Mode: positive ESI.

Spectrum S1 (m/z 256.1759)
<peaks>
> (228.182,100%) (C10H22N5O+ (CO lost))
> (70.065,64%) (C4H8N+ (C7H14N4O2 lost))
> (157.108,60%) (C6H13N4O+ (C5H9NO lost))
> (86.096,36%) (C5H12N+ (C6H10N4O2 lost))
> (256.177,35%) (precursor)
> (84.081,31%) (C5H10N+ (C6H12N4O2 lost))
> (112.087,29%) (C5H10N3+ (C6H12N2O2 lost))
> (72.081,29%) (C4H10N+ (C7H12N4O2 lost))
> (232.928,28%)
> (211.156,25%) (C10H19N4O+ (CH3NO lost))
</peaks>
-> Ion formula probably C11H22N5O2+. This scan alone may not settle the call. (p = 0.73). Elutes at 0.9 min.

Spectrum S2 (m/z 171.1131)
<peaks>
> (86.096,100%) (C5H12N+ (C3H3NO2 lost))
> (148.977,66%)
> (130.966,36%)
> (89.071,33%) (C3H9N2O+ (C5H6O lost))
> (143.118,25%) (C7H15N2O+ (CO lost))
> (72.045,20%) (C3H6NO+ (C5H9NO lost))
> (107.950,12%)
> (125.961,12%)
> (89.940,10%)
> (84.960,7%)
</peaks>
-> C8H15N2O2+; most likely C8H14N2O2 as [M+H]+. No structure assigned. (p = 0.70). Elutes at 0.7 min.
Possible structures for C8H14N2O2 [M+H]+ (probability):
- 2-methyl-5-propan-2-yl-2,5-dihydropyrazine-3,6-diol, CC1N=C(O)C(C(C)C)N=C1O, p=0.12
- 3-(2-methylpropyl)piperazine-2,5-dione, CC(C)CC1NC(=O)CNC1=O, p=0.04
- none of these, p=0.84

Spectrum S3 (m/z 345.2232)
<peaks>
> (70.065,100%) (C4H8N+)
> (345.224,75%) (precursor)
> (72.081,74%) (C4H10N+)
> (118.086,38%) (C5H12NO2+)
> (181.097,30%) (C9H13N2O2+ (C5H16N4O2 lost))
> (86.096,30%) (C5H12N+)
> (129.102,30%) (C6H13N2O+)
> (209.092,29%)
> (84.081,28%) (C5H10N+)
> (258.169,22%)
</peaks>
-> C14H29N6O4+; most likely C14H28N6O4 as [M+H]+. No structure assigned. (p = 0.89). Elutes at 0.5 min.
Possible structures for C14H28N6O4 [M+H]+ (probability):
- Arg-Gly-Leu, CC(C)CC(NC(=O)CNC(=O)C(N)CCCN=C(N)N)C(=O)O, p=0.06
- Arg-Gly-Ile, CCC(C)C(NC(=O)CNC(=O)C(N)CCCN=C(N)N)C(=O)O, p=0.04
- none of these, p=0.90

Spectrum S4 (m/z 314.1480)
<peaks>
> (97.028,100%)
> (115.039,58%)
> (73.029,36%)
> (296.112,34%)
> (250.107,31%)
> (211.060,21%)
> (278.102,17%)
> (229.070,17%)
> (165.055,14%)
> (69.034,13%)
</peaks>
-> Low-mass fragments fit 115.039 C5H7O3+, 73.029 C3H5O2+, 69.034 C4H5O+. No formula scored well. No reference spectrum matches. Elutes at 0.4 min.

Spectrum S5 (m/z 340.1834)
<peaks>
> (340.184,100%) (precursor)
> (227.100,35%) (C8H16N2NaO4+ (C6H11NO lost))
> (86.096,32%) (C5H12N+)
> (156.077,27%) (C6H10N3O2+ (C8H17NaO3 lost))
> (70.065,26%) (C4H8N+)
> (241.115,22%) (C9H18N2NaO4+ (C5H9NO lost))
> (84.081,18%) (C5H10N+)
> (129.102,18%) (C6H13N2O+)
> (72.081,17%) (C4H10N+)
> (110.071,16%) (C5H8N3+)
</peaks>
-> C14H27N3NaO5+; most likely C14H27N3O5 as [M+Na]+. No structure assigned. (p = 0.72). Elutes at 1.7 min.

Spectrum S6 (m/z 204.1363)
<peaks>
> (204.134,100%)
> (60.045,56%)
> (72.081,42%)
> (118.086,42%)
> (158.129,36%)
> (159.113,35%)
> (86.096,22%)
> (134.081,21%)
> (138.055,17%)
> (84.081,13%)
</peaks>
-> Low-mass fragments fit 86.096 C5H12N+, 84.081 C5H10N+, 72.081 C4H10N+, 60.045 C2H6NO+. Possible markers: 86.096 (leucine or isoleucine immonium), 84.081 (lysine or pipecolate immonium). No formula scored well. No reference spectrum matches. Elutes at 0.4 min.

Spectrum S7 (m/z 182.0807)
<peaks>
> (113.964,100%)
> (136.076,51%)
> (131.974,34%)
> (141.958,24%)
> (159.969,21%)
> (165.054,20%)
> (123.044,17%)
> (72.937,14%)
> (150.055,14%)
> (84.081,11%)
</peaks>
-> Composition C9H12NO3+; not identified further. Possibly formed in the source. Some main peaks are unassigned, so the spectrum may be mixed. Elutes at 0.5 min.

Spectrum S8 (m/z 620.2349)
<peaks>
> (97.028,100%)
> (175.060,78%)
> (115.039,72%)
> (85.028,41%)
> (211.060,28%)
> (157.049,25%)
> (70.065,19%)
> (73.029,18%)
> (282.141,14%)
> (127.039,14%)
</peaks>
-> Low-mass fragments fit 115.039 C5H7O3+, 85.028 C4H5O2+, 73.029 C3H5O2+, 70.065 C4H8N+. Possible markers: 70.065 (proline immonium). Candidate ion formulas, none certain: C30H38NO13+ (92% of fragment height). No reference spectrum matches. Elutes at 0.7 min.

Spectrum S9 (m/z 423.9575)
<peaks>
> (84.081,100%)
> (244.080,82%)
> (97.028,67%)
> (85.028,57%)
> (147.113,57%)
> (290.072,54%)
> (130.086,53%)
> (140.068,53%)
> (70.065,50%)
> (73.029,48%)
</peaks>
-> Low-mass fragments fit 147.113 C6H15N2O2+, 97.028 C5H5O2+, 85.028 C4H5O2+, 84.081 C5H10N+, 73.029 C3H5O2+, 70.065 C4H8N+. Possible markers: 84.081 (lysine or pipecolate immonium), 70.065 (proline immonium). No formula scored well. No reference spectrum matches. Elutes at 0.3 min.

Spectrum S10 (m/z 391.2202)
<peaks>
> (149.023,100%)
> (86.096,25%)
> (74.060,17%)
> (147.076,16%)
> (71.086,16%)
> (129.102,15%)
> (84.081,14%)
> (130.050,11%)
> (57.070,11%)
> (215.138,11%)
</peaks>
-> Low-mass fragments fit 147.076 C5H11N2O3+, 130.050 C5H8NO3+, 86.096 C5H12N+, 84.081 C5H10N+, 74.060 C3H8NO+, 71.086 C5H11+, 57.070 C4H9+. Possible markers: 86.096 (leucine or isoleucine immonium). Candidate ion formulas, none certain: C21H31N2O5+ (93% of fragment height). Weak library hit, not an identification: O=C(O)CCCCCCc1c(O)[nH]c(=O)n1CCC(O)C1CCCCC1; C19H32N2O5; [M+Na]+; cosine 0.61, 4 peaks. Elutes at 0.9 min.

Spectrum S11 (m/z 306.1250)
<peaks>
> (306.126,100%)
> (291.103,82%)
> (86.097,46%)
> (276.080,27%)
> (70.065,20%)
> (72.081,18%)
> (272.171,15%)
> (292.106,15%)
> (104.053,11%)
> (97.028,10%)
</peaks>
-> Low-mass fragments fit 86.097 C5H12N+, 72.081 C4H10N+, 70.065 C4H8N+. Possible markers: 86.097 (leucine or isoleucine immonium), 70.065 (proline immonium). Candidate ion formulas, none certain: C17H21ClNO2+ (67% of fragment height). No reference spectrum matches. Elutes at 1.5 min.

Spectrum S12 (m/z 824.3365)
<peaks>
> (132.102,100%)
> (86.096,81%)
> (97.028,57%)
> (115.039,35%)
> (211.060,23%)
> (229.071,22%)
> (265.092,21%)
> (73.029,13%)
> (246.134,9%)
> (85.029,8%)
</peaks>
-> Low-mass fragments fit 115.039 C5H7O3+, 86.096 C5H12N+, 85.029 C4H5O2+, 73.029 C3H5O2+. Possible markers: 86.096 (leucine or isoleucine immonium). No formula scored well. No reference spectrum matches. Elutes at 0.4 min.

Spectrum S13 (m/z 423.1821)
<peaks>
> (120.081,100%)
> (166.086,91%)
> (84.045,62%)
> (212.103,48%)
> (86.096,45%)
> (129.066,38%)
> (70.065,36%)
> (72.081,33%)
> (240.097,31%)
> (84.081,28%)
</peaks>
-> Low-mass fragments fit 129.066 C5H9N2O2+, 120.081 C8H10N+, 86.096 C5H12N+, 84.081 C5H10N+, 84.045 C4H6NO+, 72.081 C4H10N+, 70.065 C4H8N+. Possible markers: 120.081 (phenylalanine immonium), 86.096 (leucine or isoleucine immonium), 84.081 (lysine or pipecolate immonium). No formula scored well. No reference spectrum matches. Elutes at 1.5 min.

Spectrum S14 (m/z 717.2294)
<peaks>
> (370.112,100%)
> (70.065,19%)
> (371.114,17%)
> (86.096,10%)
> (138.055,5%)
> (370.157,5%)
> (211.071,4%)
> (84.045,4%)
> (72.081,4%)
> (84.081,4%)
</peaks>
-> Low-mass fragments fit 86.096 C5H12N+, 70.065 C4H8N+. Possible markers: 70.065 (proline immonium). No formula scored well. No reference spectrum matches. Elutes at 1.8 min.

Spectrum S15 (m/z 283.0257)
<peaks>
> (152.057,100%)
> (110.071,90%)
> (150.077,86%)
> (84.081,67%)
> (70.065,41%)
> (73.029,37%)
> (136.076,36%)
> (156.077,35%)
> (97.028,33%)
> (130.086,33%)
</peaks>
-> Low-mass fragments fit 73.029 C3H5O2+, 70.065 C4H8N+. Possible markers: 70.065 (proline immonium). No formula scored well. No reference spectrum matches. Elutes at 0.3 min.

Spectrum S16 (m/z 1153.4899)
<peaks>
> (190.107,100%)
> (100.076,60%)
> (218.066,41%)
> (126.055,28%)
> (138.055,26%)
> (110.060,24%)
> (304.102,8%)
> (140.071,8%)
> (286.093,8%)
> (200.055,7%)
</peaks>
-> Low-mass fragments fit 140.071 C7H10NO2+. No formula scored well. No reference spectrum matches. Elutes at 1.8 min.

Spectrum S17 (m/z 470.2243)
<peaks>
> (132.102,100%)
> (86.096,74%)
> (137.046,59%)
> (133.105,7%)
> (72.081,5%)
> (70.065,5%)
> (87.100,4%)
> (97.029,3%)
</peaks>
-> Low-mass fragments fit 86.096 C5H12N+, 72.081 C4H10N+. Possible markers: 86.096 (leucine or isoleucine immonium). No formula scored well. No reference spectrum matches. Elutes at 0.4 min.

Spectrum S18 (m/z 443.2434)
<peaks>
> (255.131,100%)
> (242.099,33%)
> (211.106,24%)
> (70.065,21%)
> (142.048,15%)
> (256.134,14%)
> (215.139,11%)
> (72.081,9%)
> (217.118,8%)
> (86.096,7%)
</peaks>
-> Low-mass fragments fit 86.096 C5H12N+, 72.081 C4H10N+, 70.065 C4H8N+. Possible markers: 70.065 (proline immonium). No formula scored well. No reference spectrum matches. Elutes at 0.6 min.

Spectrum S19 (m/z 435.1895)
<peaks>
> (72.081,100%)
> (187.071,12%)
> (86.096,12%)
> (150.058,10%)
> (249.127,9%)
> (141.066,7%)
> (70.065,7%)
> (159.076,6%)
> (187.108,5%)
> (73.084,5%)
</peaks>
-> Low-mass fragments fit 159.076 C6H11N2O3+, 141.066 C6H9N2O2+, 86.096 C5H12N+, 72.081 C4H10N+, 70.065 C4H8N+. No formula scored well. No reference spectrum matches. Elutes at 1.4 min.

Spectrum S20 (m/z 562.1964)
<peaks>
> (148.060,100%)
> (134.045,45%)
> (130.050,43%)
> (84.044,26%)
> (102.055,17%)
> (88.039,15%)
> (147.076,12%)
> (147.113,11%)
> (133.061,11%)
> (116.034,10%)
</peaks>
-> Low-mass fragments fit 147.113 C6H15N2O2+, 147.076 C5H11N2O3+, 130.050 C5H8NO3+, 116.034 C4H6NO3+, 102.055 C4H8NO2+, 88.039 C3H6NO2+, 84.044 C4H6NO+. Possible markers: 84.044 (glutamate or glutamine fragment). No formula scored well. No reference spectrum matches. Elutes at 0.3 min.

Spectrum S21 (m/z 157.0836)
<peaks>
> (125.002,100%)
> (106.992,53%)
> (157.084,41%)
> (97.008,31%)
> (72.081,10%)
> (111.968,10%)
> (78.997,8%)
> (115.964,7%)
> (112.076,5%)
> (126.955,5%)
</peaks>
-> Ion formula probably C6H14NaO3+. This scan alone may not settle the call. Some main peaks are unassigned, so the spectrum may be mixed. Elutes at 0.9 min.

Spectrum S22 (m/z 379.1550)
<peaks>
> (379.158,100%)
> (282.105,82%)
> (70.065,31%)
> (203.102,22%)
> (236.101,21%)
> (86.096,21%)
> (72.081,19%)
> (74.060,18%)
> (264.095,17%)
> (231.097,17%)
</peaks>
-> Low-mass fragments fit 86.096 C5H12N+, 74.060 C3H8NO+, 72.081 C4H10N+, 70.065 C4H8N+. Possible markers: 86.096 (leucine or isoleucine immonium), 70.065 (proline immonium). No formula scored well. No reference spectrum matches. Elutes at 0.5 min.

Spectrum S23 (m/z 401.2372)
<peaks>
> (70.065,100%) (C4H8N+)
> (187.108,56%) (C8H15N2O3+)
> (72.081,52%) (C4H10N+)
> (86.097,43%) (C5H12N+)
> (217.118,38%) (C9H17N2O4+ (C9H16N2O2 lost))
> (129.102,18%) (C6H13N2O+)
> (84.081,16%) (C5H10N+)
> (186.123,12%) (C8H16N3O2+)
> (110.071,12%) (C5H8N3+)
> (223.107,12%) (C11H15N2O3+ (C7H18N2O3 lost))
</peaks>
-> C18H33N4O6+; most likely C18H32N4O6 as [M+H]+. No structure assigned. (p = 0.90). Elutes at 1.5 min.

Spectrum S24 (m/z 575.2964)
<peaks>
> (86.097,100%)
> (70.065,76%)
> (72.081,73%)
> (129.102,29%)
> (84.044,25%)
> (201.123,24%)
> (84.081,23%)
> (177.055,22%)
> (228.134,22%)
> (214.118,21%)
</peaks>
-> Low-mass fragments fit 86.097 C5H12N+, 84.081 C5H10N+, 84.044 C4H6NO+, 72.081 C4H10N+, 70.065 C4H8N+. Possible markers: 86.097 (leucine or isoleucine immonium), 84.081 (lysine or pipecolate immonium), 84.044 (glutamate or glutamine fragment). No formula scored well. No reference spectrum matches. Elutes at 1.9 min.

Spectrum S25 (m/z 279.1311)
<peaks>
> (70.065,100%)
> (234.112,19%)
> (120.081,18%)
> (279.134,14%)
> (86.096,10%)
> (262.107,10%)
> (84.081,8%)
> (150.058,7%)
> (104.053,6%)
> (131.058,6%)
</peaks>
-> Low-mass fragments fit 120.081 C8H10N+, 86.096 C5H12N+, 84.081 C5H10N+, 70.065 C4H8N+. Possible markers: 120.081 (phenylalanine immonium), 70.065 (proline immonium). No formula scored well. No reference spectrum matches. Elutes at 0.5 min.

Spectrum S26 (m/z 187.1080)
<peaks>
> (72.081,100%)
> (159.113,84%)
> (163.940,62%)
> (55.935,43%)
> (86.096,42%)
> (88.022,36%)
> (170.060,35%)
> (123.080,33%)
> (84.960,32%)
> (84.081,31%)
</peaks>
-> Ion formula probably C8H15N2O3+. Elutes at 1.8 min.

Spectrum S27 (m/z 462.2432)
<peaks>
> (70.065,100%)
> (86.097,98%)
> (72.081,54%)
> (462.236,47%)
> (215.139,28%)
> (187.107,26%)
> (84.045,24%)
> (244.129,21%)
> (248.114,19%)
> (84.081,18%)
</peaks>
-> Low-mass fragments fit 86.097 C5H12N+, 84.081 C5H10N+, 84.045 C4H6NO+, 72.081 C4H10N+, 70.065 C4H8N+. Possible markers: 86.097 (leucine or isoleucine immonium), 84.081 (lysine or pipecolate immonium), 84.045 (glutamate or glutamine fragment). Candidate ion formulas, none certain: C20H36N3O9+ (100% of fragment height). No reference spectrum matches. Elutes at 1.7 min.

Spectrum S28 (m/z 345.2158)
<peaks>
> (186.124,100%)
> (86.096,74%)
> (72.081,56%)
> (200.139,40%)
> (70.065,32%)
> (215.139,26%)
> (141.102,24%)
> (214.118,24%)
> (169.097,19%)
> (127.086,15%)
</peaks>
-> Low-mass fragments fit 86.096 C5H12N+, 72.081 C4H10N+, 70.065 C4H8N+. Possible markers: 86.096 (leucine or isoleucine immonium), 70.065 (proline immonium). No formula scored well. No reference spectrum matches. Elutes at 1.7 min.

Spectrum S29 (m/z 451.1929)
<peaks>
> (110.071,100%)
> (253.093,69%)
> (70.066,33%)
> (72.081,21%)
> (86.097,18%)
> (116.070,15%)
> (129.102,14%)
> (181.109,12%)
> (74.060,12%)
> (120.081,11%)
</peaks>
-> Low-mass fragments fit 120.081 C8H10N+, 116.070 C5H10NO2+, 86.097 C5H12N+, 74.060 C3H8NO+, 72.081 C4H10N+, 70.066 C4H8N+. Possible markers: 86.097 (leucine or isoleucine immonium), 70.066 (proline immonium). No formula scored well. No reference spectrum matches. Elutes at 1.5 min.

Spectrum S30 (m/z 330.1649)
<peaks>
> (70.065,100%) (C4H8N+)
> (185.092,45%) (C8H13N2O3+ (C6H11NO3 lost))
> (215.139,34%) (C10H19N2O3+ (C4H5NO3 lost))
> (72.081,26%) (C4H10N+)
> (86.096,25%) (C5H12N+)
> (213.087,18%) (C9H13N2O4+ (C5H11NO2 lost))
> (225.123,12%) (C11H17N2O3+ (C3H7NO3 lost))
> (156.077,11%) (C6H10N3O2+ (C8H14O4 lost))
> (84.081,10%) (C5H10N+)
> (197.128,10%) (C10H17N2O2+ (C4H7NO4 lost))
</peaks>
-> [M+H]+ of C14H23N3O6; a weak lead is Asp-Pro-Val, CC(C)C(NC(=O)C1CCCN1C(=O)C(N)CC(=O)O)C(=O)O or something close to it. (p = 0.64). Elutes at 0.6 min.
Possible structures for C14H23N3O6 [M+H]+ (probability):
- Asp-Pro-Val, CC(C)C(NC(=O)C1CCCN1C(=O)C(N)CC(=O)O)C(=O)O, p=0.64
- none of these, p=0.36

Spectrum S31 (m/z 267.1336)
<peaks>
> (74.060,100%) (C3H8NO+ (C10H11NO3 lost))
> (250.144,60%)
> (166.086,51%) (C9H12NO2+ (C4H7NO2 lost))
> (72.081,49%) (C4H10N+ (C9H9NO4 lost))
> (137.060,35%) (C8H9O2+ (C5H10N2O2 lost))
> (120.081,35%) (C8H10N+ (C5H9NO4 lost))
> (179.070,12%) (C10H11O3+ (C3H8N2O lost))
> (267.134,12%) (precursor)
> (251.147,10%)
> (56.050,8%) (C3H6N+)
</peaks>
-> [M+H]+ of C13H18N2O4; probably H-Thr-Phe-OH, CC(O)C(N)C(=O)NC(Cc1ccccc1)C(=O)O or a near isomer. (p = 0.82). Elutes at 1.1 min.
Possible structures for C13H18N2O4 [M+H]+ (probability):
- H-Thr-Phe-OH, CC(O)C(N)C(=O)NC(Cc1ccccc1)C(=O)O, p=0.82
- none of these, p=0.18

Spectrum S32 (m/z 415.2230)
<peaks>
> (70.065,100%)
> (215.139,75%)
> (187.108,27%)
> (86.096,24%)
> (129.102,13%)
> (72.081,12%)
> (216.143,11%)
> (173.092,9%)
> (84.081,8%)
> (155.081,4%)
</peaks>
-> Low-mass fragments fit 173.092 C7H13N2O3+, 129.102 C6H13N2O+, 86.096 C5H12N+, 84.081 C5H10N+, 72.081 C4H10N+, 70.065 C4H8N+. Possible markers: 86.096 (leucine or isoleucine immonium), 70.065 (proline immonium). Candidate ion formulas, none certain: C23H31N2O5+ (85% of fragment height). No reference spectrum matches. Elutes at 0.8 min.

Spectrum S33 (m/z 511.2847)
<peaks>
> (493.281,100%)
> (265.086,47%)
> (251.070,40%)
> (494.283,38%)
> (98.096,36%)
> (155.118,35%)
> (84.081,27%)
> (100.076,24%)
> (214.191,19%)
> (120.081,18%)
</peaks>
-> Low-mass fragments fit 120.081 C8H10N+, 98.096 C6H12N+, 84.081 C5H10N+. Possible markers: 120.081 (phenylalanine immonium), 84.081 (lysine or pipecolate immonium). No formula scored well. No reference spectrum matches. Elutes at 0.6 min.

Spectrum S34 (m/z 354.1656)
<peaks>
> (182.081,100%) (C9H12NO3+ (C7H12N2O3 lost))
> (145.097,94%) (C6H13N2O2+)
> (147.058,73%)
> (164.071,61%) (C9H10NO2+ (C7H14N2O4 lost))
> (173.092,60%) (C7H13N2O3+ (C9H11NO3 lost))
> (100.076,54%) (C5H10NO+)
> (74.060,51%) (C3H8NO+)
> (136.076,50%) (C8H10NO+)
> (224.089,50%) (C6H14N3O6+ (C10H10 lost))
> (84.081,44%) (C5H10N+)
</peaks>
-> [M+H]+ of C16H23N3O6; a weak lead is Ala-Thr-Tyr, CC(N)C(=O)NC(C(=O)NC(Cc1ccc(O)cc1)C(=O)O)C(C)O or something close to it. (p = 0.51). Elutes at 0.6 min.
Possible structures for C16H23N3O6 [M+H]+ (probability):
- Thr-Ala-Tyr, CC(NC(=O)C(N)C(C)O)C(=O)NC(Cc1ccc(O)cc1)C(=O)O, p=0.11
- Ala-Thr-Tyr, CC(N)C(=O)NC(C(=O)NC(Cc1ccc(O)cc1)C(=O)O)C(C)O, p=0.09
- none of these, p=0.80

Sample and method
Sample origin: Mus musculus
MS platform: Q Exactive
Strain: C57BL/6N
Method: C18 UHPLC, Q Exactive, positive mode
Material: feces
Dataset: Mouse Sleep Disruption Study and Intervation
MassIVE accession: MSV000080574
